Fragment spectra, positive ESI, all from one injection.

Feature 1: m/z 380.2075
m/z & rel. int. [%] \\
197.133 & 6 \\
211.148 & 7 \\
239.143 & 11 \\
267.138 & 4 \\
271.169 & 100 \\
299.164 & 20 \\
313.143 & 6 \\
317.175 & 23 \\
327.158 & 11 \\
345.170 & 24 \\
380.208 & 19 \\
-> Peaks explained: 345.170 C20H25O5+, 327.158 C20H23O4+, 317.175 C19H25O4+, 299.164 C19H23O3+, 271.169 C18H23O2+, 239.143 C17H19O+. C20H30NO6+; most likely C20H26O6 as [M+NH4]+. No structure assigned. Estimated probability 0.70. tR 1.9 min.
Possible structures for C20H26O6 [M+NH4]+ (probability): C=CC1(C)CCC2C(C)(C)C3C=C(CC(=O)OC)C2(OC3=O)C1C(=O)O: 16%; gibberellin A25, C=C1CC23CC1CCC2C1(C(=O)O)CCCC(C)(C(=O)O)C1C3C(=O)O: 9%; C=C1CC23CC1CCC2C12CC(OC)C(O)C(C)(C(=O)O1)C2C3C(=O)O: 7%; other: 68%

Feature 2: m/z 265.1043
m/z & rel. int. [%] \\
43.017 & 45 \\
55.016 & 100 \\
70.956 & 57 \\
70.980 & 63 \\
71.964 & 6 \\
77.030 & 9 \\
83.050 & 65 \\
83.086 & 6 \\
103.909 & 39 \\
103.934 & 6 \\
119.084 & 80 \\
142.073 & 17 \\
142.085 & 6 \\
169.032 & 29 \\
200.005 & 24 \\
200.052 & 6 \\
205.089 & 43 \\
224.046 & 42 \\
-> Ion formula probably C12H18NaO5+. This scan alone may not settle the call. Some main peaks are unassigned, so the spectrum may be mixed. tR 2.1 min.

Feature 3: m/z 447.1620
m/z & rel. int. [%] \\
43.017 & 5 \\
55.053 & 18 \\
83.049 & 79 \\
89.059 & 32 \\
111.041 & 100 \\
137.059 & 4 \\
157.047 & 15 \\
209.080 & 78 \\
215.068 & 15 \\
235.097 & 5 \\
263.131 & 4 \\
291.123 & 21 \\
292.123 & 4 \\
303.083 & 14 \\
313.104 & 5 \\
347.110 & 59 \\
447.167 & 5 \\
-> Fragment formulas: 209.080 C11H13O4+, 111.041 C4H8NaO2+, 83.049 C5H7O+. C21H28NaO9+; most likely C21H28O9 as [M+Na]+. No structure assigned. Estimated probability 0.88. tR 2.1 min.
Possible structures for C21H28O9 [M+Na]+ (probability): CC=C(C)C(=O)OC(c1cc(OC)c2c(c1)OCO2)C(C)OC(=O)C(C)(O)C(C)O (in silico): 16%; other: 84%

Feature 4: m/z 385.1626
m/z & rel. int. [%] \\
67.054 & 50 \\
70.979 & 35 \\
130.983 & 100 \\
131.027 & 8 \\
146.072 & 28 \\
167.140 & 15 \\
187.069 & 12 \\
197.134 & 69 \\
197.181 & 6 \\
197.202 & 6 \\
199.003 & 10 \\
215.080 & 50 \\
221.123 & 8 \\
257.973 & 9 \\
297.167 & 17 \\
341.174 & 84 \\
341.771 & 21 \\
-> Ion formula probably C20H26NaO6+. This scan alone may not settle the call. tR 1.9 min.

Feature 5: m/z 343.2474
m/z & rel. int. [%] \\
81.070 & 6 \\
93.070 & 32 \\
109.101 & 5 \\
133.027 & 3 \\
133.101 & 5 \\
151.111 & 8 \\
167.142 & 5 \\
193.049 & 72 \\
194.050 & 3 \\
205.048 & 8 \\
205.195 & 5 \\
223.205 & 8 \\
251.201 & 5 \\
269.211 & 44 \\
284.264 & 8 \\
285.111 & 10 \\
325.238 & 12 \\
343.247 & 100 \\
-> Composition C19H35O5+; not identified further. This scan alone may not settle the call. Estimated probability 0.91. tR 2.1 min.
Possible structures for C19H34O5 [M+H]+ (probability): 2-(hydroxymethyl)-1,4-dioxacycloicosane-5,20-dione, O=C1CCCCCCCCCCCCCCC(=O)OC(CO)CO1: 25%; 16-(oxiran-2-ylmethoxy)-16-oxohexadecanoic acid, O=C(O)CCCCCCCCCCCCCCC(=O)OCC1CO1: 4%; 2-[4-(oxiran-2-ylmethoxy)-4-oxobutyl]dodecanoic acid, CCCCCCCCCCC(CCCC(=O)OCC1CO1)C(=O)O: 4%; other: 67%

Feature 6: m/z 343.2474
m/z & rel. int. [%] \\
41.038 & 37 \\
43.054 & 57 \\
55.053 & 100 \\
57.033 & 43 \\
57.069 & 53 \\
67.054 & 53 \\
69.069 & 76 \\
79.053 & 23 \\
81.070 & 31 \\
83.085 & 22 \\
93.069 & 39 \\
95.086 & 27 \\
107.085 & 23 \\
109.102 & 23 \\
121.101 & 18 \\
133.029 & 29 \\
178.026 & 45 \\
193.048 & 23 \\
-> C19H35O5+; most likely C19H34O5 as [M+H]+. No structure assigned. This scan alone may not settle the call. Estimated probability 0.83. tR 2.1 min.

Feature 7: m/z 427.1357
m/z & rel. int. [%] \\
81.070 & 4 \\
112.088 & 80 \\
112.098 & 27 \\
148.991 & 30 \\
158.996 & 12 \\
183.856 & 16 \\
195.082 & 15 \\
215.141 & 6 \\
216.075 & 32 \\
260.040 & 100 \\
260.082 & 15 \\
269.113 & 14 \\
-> Ion formula probably C21H24NaO8+. This scan alone may not settle the call. Some main peaks are unassigned, so the spectrum may be mixed. tR 2.0 min.

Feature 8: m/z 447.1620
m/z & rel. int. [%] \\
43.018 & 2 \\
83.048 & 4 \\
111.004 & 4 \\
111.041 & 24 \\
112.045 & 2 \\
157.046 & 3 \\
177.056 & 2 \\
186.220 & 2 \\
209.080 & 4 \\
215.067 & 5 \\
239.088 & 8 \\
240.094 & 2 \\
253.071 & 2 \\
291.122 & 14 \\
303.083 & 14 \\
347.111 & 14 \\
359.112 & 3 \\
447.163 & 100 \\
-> C21H28NaO9+; most likely C21H28O9 as [M+Na]+. No structure assigned. Estimated probability 0.86. tR 2.0 min.
Possible structures for C21H28O9 [M+Na]+ (probability): CC=C(C)C(=O)OC(c1cc(OC)c2c(c1)OCO2)C(C)OC(=O)C(C)(O)C(C)O (in silico): 16%; other: 84%

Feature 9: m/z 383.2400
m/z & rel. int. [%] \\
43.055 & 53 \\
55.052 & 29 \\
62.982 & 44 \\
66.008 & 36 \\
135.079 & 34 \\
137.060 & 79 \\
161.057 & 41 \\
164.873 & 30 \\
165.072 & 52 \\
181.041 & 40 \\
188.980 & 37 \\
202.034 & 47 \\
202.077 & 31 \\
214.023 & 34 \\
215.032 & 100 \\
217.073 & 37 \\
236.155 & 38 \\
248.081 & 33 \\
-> Composition C19H36NaO6+; not identified further. Another ion of the same compound would help confirm this. Some main peaks are unassigned, so the spectrum may be mixed. tR 2.1 min.

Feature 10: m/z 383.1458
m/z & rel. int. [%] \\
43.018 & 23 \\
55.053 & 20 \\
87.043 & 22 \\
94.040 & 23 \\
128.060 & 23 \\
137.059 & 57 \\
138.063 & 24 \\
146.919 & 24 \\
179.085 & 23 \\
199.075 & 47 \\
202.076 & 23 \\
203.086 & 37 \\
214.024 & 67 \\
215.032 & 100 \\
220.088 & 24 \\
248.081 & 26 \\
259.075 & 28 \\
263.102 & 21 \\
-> Ion formula probably C20H24NaO6+. Estimated probability 0.70. tR 2.1 min.

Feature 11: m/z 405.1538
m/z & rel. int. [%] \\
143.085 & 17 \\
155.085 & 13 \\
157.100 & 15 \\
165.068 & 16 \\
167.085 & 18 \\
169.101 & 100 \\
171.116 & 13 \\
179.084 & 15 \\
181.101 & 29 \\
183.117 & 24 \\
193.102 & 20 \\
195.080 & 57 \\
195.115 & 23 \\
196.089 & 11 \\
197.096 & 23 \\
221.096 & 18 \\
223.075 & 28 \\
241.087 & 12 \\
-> Assigned ions: 195.080 C14H11O+, 181.101 C14H13+, 169.101 C13H13+. C21H25O8+; most likely C21H24O8 as [M+H]+. No structure assigned. Estimated probability 0.80. tR 2.0 min.

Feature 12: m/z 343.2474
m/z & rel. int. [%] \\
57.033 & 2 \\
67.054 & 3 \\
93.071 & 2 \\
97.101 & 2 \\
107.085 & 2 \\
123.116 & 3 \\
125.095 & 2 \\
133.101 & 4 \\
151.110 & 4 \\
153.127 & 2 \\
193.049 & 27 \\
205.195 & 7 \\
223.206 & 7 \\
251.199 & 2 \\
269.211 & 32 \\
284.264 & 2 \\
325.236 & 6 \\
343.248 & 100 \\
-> C19H35O5+; most likely C19H34O5 as [M+H]+. No structure assigned. This scan alone may not settle the call. Estimated probability 0.75. tR 2.1 min.

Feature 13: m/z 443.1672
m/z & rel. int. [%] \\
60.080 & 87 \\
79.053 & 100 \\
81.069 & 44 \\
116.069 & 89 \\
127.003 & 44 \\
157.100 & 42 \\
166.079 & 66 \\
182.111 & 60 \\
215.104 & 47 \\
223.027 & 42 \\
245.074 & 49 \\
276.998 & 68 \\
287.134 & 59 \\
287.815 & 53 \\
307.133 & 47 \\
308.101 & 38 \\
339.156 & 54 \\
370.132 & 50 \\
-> Ion formula probably C22H28NaO8+. This scan alone may not settle the call. tR 1.9 min.

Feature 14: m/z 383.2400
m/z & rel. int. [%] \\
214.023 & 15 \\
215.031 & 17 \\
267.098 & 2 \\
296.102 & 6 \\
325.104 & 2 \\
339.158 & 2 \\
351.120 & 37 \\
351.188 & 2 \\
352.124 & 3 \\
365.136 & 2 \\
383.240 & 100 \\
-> Composition C19H36NaO6+; not identified further. Another ion of the same compound would help confirm this. tR 2.1 min.

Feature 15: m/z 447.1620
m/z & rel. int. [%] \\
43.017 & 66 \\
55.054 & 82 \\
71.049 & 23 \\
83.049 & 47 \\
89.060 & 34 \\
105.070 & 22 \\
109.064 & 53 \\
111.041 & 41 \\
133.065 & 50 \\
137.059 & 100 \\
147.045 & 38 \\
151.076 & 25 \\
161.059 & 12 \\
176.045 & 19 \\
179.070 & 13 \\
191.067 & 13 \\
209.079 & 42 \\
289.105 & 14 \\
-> Assigned ions: 137.059 C8H9O2+, 133.065 C9H9O+, 109.064 C7H9O+, 83.049 C5H7O+, 55.054 C4H7+, 43.017 C2H3O+. C21H28NaO9+; most likely C21H28O9 as [M+Na]+. No structure assigned. Estimated probability 0.77. tR 2.0 min.

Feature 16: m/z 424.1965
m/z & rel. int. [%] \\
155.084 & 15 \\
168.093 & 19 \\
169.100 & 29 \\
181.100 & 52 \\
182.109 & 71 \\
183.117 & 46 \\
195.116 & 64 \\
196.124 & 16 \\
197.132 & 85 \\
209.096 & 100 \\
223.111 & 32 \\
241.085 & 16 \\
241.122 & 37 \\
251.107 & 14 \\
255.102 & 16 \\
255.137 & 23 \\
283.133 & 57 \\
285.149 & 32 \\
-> Probably not a sample metabolite as such: calcium adduct ion, CaC17H36O9+. Estimated probability 0.56. tR 1.8 min.

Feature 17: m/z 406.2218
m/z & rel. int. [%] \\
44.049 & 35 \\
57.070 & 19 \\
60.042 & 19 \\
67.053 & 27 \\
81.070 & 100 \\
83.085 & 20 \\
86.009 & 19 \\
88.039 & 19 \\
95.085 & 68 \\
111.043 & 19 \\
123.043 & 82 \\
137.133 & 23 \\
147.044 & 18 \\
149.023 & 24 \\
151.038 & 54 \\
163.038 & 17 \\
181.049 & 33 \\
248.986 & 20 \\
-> Ion formula probably C22H32NO6+. Estimated probability 0.83. tR 1.9 min.

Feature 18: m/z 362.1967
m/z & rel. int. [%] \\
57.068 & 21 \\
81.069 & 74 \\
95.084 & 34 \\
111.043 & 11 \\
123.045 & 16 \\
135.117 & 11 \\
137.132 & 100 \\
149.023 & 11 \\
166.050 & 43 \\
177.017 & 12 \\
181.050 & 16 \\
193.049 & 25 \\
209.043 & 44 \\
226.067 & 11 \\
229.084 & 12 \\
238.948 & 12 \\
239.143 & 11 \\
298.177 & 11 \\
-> Ion formula probably C20H28NO5+. Estimated probability 0.83. tR 2.0 min.
Possible structures for C20H24O5 [M+NH4]+ (probability): COc1c(OCC=C(C)CCC=C(C)C)c2cccc(O)c2oc1=O: 20%; COc1c(OCC=C(C)CCC=C(C)C)c(=O)oc2c(O)cccc12: 12%; COc1c(O)c2cccc(OCC=C(C)CCC=C(C)C)c2oc1=O: 8%; other: 60%

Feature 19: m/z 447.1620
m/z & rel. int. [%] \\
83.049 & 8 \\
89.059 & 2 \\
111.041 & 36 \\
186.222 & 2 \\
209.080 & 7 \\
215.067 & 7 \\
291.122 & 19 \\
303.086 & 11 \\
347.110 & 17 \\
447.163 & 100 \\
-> C21H28NaO9+; most likely C21H28O9 as [M+Na]+. No structure assigned. Estimated probability 0.89. tR 2.1 min.
Possible structures for C21H28O9 [M+Na]+ (probability): CC=C(C)C(=O)OC(c1cc(OC)c2c(c1)OCO2)C(C)OC(=O)C(C)(O)C(C)O (in silico): 16%; other: 84%

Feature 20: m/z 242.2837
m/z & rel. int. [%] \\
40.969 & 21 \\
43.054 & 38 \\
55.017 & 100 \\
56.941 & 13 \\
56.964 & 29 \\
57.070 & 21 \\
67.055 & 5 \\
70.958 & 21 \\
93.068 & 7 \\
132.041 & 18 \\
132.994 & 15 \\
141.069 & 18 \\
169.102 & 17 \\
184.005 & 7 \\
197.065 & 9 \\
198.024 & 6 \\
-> Ion formula probably C16H36N+. Some main peaks are unassigned, so the spectrum may be mixed. tR 2.0 min.

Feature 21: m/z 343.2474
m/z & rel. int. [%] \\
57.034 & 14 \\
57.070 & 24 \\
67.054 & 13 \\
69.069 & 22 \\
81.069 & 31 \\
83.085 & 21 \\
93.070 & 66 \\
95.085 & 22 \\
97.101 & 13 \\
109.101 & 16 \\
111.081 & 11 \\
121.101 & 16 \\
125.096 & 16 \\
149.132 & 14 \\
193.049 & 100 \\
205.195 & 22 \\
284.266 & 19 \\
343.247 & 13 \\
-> Fragments: 93.070 C7H9+, 81.069 C6H9+, 57.070 C4H9+. C19H35O5+; most likely C19H34O5 as [M+H]+. No structure assigned. Estimated probability 0.80. tR 2.1 min.

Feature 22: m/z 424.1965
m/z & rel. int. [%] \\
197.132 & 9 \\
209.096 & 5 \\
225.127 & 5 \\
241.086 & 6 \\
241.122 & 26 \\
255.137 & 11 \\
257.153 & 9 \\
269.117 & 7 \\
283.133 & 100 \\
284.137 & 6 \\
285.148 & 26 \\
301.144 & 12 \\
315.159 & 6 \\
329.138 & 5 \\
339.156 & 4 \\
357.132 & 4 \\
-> Likely metal adduct ion. Estimated probability 0.78. tR 1.8 min.

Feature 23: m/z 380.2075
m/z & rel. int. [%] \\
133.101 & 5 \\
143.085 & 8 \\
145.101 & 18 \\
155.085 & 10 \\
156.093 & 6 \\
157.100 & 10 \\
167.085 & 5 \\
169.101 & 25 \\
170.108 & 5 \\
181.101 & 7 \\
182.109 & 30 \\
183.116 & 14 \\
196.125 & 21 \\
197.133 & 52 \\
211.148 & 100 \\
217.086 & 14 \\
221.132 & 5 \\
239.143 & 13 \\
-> Ion formula probably C20H30NO6+. Estimated probability 0.56. tR 1.9 min.

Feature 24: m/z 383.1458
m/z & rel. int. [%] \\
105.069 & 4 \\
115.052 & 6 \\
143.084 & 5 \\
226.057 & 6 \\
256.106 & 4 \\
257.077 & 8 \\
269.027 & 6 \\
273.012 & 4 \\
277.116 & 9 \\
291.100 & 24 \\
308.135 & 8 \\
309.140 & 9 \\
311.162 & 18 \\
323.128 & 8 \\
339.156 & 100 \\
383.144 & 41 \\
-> Ion formula probably C20H24NaO6+. Estimated probability 0.86. tR 1.8 min.

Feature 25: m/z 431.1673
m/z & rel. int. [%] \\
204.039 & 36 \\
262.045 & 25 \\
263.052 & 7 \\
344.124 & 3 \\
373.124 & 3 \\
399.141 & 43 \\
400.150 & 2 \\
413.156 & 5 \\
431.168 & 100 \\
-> Main product ions: 399.141 C20H24NaO7+, 263.052 C11H12NaO6+. C21H28NaO8+; most likely C21H28O8 as [M+Na]+. No structure assigned. Estimated probability 0.81. tR 1.9 min.

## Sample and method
Species: Thapsia garganica
Preparation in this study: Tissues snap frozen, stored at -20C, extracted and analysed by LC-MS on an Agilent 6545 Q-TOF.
Title: Thapsia Chemical Defense
